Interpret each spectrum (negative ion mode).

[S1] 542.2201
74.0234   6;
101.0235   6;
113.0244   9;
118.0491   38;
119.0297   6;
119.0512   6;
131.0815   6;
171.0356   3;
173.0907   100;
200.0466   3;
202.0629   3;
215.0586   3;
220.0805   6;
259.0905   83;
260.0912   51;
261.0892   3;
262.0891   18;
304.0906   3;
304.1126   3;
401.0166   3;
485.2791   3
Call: Fragments with one fitting formula: 131.0815 C5H11N2O2-, 113.0244 C5H5O3-, 74.0234 C2H4NO2-. Formula: undetermined. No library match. RT = 347 s

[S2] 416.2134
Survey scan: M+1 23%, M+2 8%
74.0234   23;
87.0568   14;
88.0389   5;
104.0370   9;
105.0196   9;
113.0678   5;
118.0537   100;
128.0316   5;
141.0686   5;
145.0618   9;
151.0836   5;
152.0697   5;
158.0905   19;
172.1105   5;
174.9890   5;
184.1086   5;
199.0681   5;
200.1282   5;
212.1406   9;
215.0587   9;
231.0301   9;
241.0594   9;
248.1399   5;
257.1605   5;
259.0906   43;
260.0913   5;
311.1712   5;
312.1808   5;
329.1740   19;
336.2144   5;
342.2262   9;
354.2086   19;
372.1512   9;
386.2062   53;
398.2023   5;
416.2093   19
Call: Fragments with one fitting formula: 105.0196 C3H5O4-, 87.0568 C3H7N2O-, 74.0234 C2H4NO2-. Formula: undetermined. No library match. RT = 348 s

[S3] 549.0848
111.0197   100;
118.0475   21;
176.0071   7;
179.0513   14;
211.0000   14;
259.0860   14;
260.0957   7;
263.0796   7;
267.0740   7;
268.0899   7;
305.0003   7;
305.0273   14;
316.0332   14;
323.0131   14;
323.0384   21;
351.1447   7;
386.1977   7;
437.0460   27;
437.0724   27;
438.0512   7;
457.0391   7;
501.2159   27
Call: [M-H]- of C18H23N4O14P; best candidate, uncertain: Uridylyl-(3',5')-uridine, O=c1ccn(C2OC(COP(=O)(O)OC3C(CO)OC(n4ccc(=O)[nH]c4=O)C3O)C(O)C2O)c(=O)[nH]1. Class: Pyrimidine nucleotides. A better scan would help confirm this. Estimated probability 0.55. RT = 347 s.
Peak formulas, by exact mass: 437.0724 C13H18N4O11P- (C5H4O3 lost); 316.0332 C10H11N3O7P-; 179.0513 C13H7O-; 111.0197 C4H3N2O2-
Structure candidates for C18H23N4O14P [M-H]-, most likely first: Uridylyl-(3',5')-uridine, O=c1ccn(C2OC(COP(=O)(O)OC3C(CO)OC(n4ccc(=O)[nH]c4=O)C3O)C(O)C2O)c(=O)[nH]1 55%; O=c1ccn(C2OC(COP(=O)(O)OC3C(O)C(CO)OC3n3ccc(=O)[nH]c3=O)C(O)C2O)c(=O)[nH]1 10%; O=c1ccn(C2OC(COP(=O)(O)OCC3OC(n4ccc(=O)[nH]c4=O)C(O)C3O)C(O)C2O)c(=O)[nH]1 3%; something else 32%

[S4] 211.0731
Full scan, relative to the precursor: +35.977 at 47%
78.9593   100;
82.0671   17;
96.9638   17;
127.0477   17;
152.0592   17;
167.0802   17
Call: Fragments with one fitting formula: 82.0671 C5H8N-. Ranked ion formulas (unconfirmed): C7H16O5P- 0.09. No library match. RT = 347 s

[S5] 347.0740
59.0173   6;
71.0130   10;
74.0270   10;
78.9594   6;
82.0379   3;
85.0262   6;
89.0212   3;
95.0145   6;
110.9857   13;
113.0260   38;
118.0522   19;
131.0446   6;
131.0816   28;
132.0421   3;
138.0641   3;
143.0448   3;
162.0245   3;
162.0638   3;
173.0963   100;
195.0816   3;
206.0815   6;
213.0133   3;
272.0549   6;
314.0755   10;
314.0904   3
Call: Ion formula probably C11H20ClO10-. Another ion of the same compound would help confirm this. Some main peaks are unassigned, so the spectrum may be mixed. RT = 346 s

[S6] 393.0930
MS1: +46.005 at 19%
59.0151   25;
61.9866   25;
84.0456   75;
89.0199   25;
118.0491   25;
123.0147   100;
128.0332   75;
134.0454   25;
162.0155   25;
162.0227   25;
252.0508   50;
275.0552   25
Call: Ion formula probably C15H16F3N2O7-. Another ion of the same compound would help confirm this. Estimated probability 0.53. RT = 346 s.
Peak formulas, by exact mass: 162.0227 C2H6F2NO5-; 134.0454 C4H8NO4-; 128.0332 C3H5F3NO-; 89.0199 C4H3F2-; 84.0456 C4H6NO-

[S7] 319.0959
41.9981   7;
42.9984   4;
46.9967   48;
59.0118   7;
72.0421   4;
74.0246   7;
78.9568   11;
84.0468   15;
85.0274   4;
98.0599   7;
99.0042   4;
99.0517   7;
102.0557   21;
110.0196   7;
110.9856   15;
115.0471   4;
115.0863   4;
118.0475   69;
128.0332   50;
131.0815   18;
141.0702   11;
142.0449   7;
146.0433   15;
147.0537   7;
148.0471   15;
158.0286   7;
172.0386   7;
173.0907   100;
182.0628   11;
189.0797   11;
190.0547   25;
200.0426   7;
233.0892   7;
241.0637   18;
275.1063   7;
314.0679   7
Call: Ion formula probably C12H19N2O6S-. RT = 347 s

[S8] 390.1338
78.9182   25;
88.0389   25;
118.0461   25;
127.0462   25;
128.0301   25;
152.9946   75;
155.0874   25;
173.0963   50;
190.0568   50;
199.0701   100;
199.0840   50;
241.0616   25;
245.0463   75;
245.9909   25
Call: Fragments with one fitting formula: 155.0874 C12H11-. Ranked ion formulas (unconfirmed): C15H24N3O7S- 0.11. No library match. RT = 348 s

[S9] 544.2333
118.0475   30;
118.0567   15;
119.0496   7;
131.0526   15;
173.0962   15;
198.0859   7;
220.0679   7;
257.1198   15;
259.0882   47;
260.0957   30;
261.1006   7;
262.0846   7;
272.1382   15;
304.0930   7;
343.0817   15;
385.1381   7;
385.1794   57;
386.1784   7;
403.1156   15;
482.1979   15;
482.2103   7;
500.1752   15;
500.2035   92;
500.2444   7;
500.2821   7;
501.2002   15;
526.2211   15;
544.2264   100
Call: Precursor loses H2O to 526.2211. Ranked ion formulas (unconfirmed): C24H38N3O9S- 0.15. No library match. RT = 347 s

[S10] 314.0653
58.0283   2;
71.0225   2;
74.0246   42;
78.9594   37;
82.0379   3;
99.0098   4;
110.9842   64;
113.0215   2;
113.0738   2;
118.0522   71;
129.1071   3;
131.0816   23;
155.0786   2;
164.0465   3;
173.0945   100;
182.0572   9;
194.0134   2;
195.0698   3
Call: Precursor loses C8H13NO5 to 110.9842. Fragments with one fitting formula: 131.0816 C5H11N2O2-, 74.0246 C2H4NO2-. Ranked ion formulas (unconfirmed): C11H13ClN5O4- 0.15. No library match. The spectrum may be mixed. RT = 346 s

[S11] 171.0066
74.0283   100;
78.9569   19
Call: Ion formula probably C3H8O6P-. Another ion of the same compound would help confirm this. RT = 349 s

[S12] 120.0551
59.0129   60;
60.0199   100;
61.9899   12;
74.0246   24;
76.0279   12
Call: Fragments with one fitting formula: 74.0246 C2H4NO2-, 59.0129 C2H3O2-. Formula: undetermined. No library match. The spectrum may be mixed. RT = 347 s

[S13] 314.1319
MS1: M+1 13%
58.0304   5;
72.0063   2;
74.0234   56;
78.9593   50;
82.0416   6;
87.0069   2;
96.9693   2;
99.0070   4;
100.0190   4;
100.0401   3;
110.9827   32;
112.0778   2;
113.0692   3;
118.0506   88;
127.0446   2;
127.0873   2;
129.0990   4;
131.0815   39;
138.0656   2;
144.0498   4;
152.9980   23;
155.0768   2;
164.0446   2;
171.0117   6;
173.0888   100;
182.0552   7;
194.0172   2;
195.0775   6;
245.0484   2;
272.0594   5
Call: Fragments with one fitting formula: 131.0815 C5H11N2O2-, 118.0506 C4H8NO3-, 74.0234 C2H4NO2-. Formula: undetermined. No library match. RT = 347 s

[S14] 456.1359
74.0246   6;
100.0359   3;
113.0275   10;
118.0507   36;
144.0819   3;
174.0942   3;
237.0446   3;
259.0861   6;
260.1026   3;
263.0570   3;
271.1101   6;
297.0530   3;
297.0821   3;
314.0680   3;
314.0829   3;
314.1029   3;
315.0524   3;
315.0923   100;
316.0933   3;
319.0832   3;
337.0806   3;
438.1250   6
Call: Fragments with one fitting formula: 118.0507 C4H8NO3-, 74.0246 C2H4NO2-. Formula: undetermined. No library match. RT = 346 s

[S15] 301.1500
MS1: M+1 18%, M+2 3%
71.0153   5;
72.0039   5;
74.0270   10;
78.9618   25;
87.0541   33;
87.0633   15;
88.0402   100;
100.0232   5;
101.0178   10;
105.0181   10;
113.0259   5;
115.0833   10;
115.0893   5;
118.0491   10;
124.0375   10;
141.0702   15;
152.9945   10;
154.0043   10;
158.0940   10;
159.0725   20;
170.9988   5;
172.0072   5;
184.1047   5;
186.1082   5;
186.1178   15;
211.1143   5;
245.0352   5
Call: [M-H]- of C12H22N4O5; a weak lead is CC(N)C(=O)NC(C)C(=O)NC(C)C(=O)NC(C)C(=O)O or something close to it. Estimated probability 0.66. RT = 347 s.
Peak formulas, by exact mass: 158.0940 C6H12N3O2- (C6H9NO3 lost); 88.0402 C3H6NO2-
Structure candidates for C12H22N4O5 [M-H]-, most likely first: CC(N)C(=O)NC(C)C(=O)NC(C)C(=O)NC(C)C(=O)O 66%; something else 34%

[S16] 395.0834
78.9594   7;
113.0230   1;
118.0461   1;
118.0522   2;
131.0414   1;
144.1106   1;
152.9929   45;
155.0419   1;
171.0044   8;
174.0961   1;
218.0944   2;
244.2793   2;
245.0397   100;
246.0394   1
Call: Ranked ion formulas (unconfirmed): C18H20ClN2O4S- 0.14. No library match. RT = 349 s

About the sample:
Sample origin: Homo sapiens
Acquired on: ABI Sciex 6600 TripleTOF
Sample: strain: PLC/PRF/5 (PLC) hepatocellular carcinoma cell line; genotype: wild type; material: Cultured cells; chromatography: HILIC; ACQUITY UPLC BEH Amide (100 x 2.1mm,1.7um)
Dataset: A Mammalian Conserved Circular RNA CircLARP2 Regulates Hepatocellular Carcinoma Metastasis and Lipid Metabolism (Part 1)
